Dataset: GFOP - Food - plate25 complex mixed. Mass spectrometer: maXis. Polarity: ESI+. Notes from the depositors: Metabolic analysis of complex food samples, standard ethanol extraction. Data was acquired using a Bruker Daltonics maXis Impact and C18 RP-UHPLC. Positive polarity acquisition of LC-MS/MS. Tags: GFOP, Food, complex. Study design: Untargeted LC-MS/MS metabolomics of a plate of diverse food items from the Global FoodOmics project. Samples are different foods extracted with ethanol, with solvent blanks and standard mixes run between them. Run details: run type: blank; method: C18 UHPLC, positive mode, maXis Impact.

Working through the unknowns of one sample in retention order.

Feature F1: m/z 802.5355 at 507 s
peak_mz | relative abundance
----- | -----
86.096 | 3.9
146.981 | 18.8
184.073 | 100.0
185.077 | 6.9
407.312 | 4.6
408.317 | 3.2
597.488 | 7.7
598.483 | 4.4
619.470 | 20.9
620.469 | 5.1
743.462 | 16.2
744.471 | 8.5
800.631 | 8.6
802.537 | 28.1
Tentatively the lipid PC 38:8 (C46H76NO8P, [M+H]+). Confidence 0.70.
Peak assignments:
407.312 = C25H43O4+
597.488 = C39H65O4+
620.469 = C40H62NO4+
743.462 = C43H68O8P+ loss of C3H9N
802.537 = C46H77NO8P+ precursor

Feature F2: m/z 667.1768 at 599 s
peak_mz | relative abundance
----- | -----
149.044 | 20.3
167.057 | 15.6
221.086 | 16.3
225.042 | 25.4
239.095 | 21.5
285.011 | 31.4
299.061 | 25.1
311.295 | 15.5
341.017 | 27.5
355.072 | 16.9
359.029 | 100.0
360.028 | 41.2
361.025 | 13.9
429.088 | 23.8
Likely siloxane background ion. Confidence 0.95.

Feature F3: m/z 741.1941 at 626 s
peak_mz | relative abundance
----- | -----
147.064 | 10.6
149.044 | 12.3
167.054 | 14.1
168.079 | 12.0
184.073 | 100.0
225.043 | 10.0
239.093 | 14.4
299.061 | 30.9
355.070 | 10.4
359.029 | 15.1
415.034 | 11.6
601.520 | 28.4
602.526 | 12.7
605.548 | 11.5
Likely siloxane background ion. A better scan would help confirm this. Confidence 0.93.

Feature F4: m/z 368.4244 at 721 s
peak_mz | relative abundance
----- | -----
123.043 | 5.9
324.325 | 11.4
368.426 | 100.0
Ion formula probably C25H54N+.
